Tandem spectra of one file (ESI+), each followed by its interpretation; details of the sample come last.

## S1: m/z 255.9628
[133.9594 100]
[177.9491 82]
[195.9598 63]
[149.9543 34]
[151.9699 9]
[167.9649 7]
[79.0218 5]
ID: Likely inorganic or metal-containing ion. RT = 1.6 min

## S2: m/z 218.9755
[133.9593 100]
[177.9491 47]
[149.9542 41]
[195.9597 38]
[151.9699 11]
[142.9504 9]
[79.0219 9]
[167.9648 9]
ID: Likely inorganic or metal-containing ion. RT = 1.7 min

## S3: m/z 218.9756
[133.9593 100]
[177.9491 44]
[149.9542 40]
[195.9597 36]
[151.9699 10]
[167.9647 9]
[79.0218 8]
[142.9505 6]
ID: Likely inorganic or metal-containing ion. RT = 1.8 min

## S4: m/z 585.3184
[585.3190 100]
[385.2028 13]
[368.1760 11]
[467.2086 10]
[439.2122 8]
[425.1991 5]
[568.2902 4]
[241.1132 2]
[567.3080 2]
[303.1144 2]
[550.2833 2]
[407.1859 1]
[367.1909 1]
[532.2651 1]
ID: Losses from the precursor: H2O to 567.3080, H2O + NH3 to 550.2833. RT = 2.6 min

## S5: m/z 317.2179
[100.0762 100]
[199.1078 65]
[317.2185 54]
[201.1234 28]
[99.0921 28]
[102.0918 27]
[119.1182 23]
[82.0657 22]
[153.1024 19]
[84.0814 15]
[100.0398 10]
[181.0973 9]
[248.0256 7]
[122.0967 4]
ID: Ion C14H29N4O4+, likely [M+H]+ of C14H28N4O4; structure open. RT = 2.7 min.
Candidates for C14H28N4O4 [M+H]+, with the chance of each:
  NCCCCCN(O)C(=O)CCC(=O)NCCCCC=NO (in silico), p=22%
  other, p=78%
Annotated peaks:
  82.0657 C5H8N+
  84.0814 C5H10N+
  99.0921 C5H11N2+
  100.0398 C4H6NO2+
  100.0762 C5H10NO+
  102.0918 C5H12NO+
  119.1182 C5H15N2O+
  153.1024 C8H13N2O+
  199.1078 C9H15N2O3+
  201.1234 C9H17N2O3+
  317.2185 C14H29N4O4+ precursor

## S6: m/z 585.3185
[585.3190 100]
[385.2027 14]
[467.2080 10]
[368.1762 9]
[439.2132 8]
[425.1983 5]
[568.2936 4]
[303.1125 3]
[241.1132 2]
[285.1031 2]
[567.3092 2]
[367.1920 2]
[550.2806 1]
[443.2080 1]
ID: Losses from the precursor: NH3 to 568.2936, H2O to 567.3092. RT = 2.8 min

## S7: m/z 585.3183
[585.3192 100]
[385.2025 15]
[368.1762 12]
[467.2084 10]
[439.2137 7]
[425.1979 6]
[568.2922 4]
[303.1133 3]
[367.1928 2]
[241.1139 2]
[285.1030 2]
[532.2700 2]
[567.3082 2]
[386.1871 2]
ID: Losses from the precursor: NH3 to 568.2922, H2O to 567.3082. RT = 2.9 min

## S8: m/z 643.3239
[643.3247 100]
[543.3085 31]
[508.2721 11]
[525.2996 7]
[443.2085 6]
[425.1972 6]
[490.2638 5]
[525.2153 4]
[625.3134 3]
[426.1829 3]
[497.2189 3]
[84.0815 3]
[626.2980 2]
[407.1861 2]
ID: Losses from the precursor: H2O to 625.3134. RT = 3.9 min

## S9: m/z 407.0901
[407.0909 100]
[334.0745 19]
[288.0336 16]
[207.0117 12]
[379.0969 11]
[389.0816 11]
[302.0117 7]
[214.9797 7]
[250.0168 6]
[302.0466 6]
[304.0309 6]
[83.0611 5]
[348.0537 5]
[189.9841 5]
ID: Losses from the precursor: CO to 379.0969. Ranked ion formulas (unconfirmed): C18H19N2O7S+, score 0.76. If right, neutral C18H18N2O7S, [M+H]+. Assuming C18H19N2O7S+: peaks explained: 389.0816 C18H17N2O6S+, 379.0969 C17H19N2O6S+, 348.0537 C16H14NO6S+, 334.0745 C16H16NO5S+, 302.0117 C14H8NO5S+, 288.0336 C14H10NO4S+, 250.0168 C11H8NO4S+, 207.0117 C10H7O3S+, 83.0611 C4H7N2+. RT = 4.0 min

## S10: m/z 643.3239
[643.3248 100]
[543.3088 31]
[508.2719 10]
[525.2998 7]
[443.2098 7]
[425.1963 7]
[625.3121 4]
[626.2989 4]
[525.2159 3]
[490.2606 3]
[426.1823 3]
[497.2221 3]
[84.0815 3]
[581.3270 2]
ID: Losses from the precursor: NH3 to 626.2989. Ranked ion formulas (unconfirmed): C31H51N2O10S+, score 0.28. RT = 4.0 min

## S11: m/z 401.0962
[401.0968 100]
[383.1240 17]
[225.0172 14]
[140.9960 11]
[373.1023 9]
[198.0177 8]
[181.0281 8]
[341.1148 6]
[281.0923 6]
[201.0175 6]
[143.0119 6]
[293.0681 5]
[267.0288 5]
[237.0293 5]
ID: Losses from the precursor: CO to 373.1023, C8H13NO5 to 198.0177. RT = 4.1 min

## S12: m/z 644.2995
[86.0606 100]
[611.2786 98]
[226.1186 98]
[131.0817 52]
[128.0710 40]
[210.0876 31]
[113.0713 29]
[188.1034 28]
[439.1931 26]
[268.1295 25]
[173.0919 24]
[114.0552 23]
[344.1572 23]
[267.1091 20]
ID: By mass alone: 173.0919 C7H13N2O3+, 131.0817 C5H11N2O2+, 128.0710 C6H10NO2+, 114.0552 C5H8NO2+, 113.0713 C5H9N2O+, 86.0606 C4H8NO+. Ranked ion formulas (unconfirmed): C24H46N5O15+, score 0.29. RT = 4.8 min

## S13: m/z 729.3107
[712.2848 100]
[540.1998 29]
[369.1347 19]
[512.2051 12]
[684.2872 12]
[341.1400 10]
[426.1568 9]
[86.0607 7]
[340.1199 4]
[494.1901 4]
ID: Losses from the precursor: NH3 to 712.2848. By mass alone: 86.0607 C4H8NO+. RT = 5.1 min

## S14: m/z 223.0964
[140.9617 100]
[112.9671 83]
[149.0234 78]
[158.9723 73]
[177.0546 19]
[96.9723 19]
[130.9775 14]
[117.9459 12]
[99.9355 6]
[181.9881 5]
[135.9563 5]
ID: Ion C12H15O4+, likely [M+H]+ of C12H14O4; structure open. Much of the strong signal is not assigned to this ion. RT = 12.1 min

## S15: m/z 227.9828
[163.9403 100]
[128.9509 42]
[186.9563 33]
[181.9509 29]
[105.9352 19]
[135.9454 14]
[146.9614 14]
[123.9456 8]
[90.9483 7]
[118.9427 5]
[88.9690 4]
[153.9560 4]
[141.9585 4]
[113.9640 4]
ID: Likely inorganic or metal-containing ion. RT = 16.1 min

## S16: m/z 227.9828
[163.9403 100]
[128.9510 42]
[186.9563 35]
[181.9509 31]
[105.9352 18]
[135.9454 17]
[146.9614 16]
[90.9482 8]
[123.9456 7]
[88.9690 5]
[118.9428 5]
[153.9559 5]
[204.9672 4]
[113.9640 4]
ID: Likely inorganic or metal-containing ion. RT = 16.2 min

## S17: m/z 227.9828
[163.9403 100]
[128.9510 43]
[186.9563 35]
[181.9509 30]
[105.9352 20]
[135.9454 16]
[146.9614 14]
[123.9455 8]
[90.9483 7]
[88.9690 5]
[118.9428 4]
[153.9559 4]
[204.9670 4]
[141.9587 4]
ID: Likely inorganic or metal-containing ion. RT = 16.3 min

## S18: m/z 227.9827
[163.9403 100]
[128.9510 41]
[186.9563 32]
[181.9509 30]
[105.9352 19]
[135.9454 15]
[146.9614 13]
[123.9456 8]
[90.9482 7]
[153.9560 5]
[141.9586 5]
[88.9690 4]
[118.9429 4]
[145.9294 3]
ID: Likely inorganic or metal-containing ion. RT = 16.4 min

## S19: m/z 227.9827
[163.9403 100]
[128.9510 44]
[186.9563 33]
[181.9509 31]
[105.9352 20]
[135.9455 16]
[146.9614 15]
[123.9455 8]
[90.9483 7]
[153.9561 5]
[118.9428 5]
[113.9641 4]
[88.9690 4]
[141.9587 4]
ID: Likely inorganic or metal-containing ion. RT = 16.5 min

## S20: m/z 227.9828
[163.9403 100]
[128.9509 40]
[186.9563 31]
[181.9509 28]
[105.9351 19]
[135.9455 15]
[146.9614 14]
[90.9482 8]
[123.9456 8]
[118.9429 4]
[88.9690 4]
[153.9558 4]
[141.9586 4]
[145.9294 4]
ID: Likely inorganic or metal-containing ion. RT = 16.6 min

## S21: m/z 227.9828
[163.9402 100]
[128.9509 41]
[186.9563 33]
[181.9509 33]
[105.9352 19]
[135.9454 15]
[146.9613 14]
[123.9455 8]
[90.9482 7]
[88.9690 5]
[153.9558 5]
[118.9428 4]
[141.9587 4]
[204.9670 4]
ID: Likely inorganic or metal-containing ion. RT = 16.8 min

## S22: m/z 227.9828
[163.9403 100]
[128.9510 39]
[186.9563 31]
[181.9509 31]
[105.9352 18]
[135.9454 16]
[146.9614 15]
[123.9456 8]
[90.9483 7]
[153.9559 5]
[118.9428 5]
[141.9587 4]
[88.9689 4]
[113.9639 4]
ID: Likely inorganic or metal-containing ion. RT = 17.0 min

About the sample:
Mass spectrometer: Q Exactive
Study design: A standard mixture of siderophores was infused with a mixture of metals (Zn, Fe, Cu, Co, Ni, Mn) to study metal binding. Runs compare metal addition at 50 and 100 concentration versus no added metal, at acidic and basic pH.
Setting: pH 2
Dose: 50
Run type: standard
Treatment: mixed metals added (Zn, Fe, Cu, Co, Ni, Mn)
Material: siderophore standard mixture
Data set: Siderophore Standard Mixture with mixed metal additions (Cu,Zn,Fe,Ni,Co,Mn)
MassIVE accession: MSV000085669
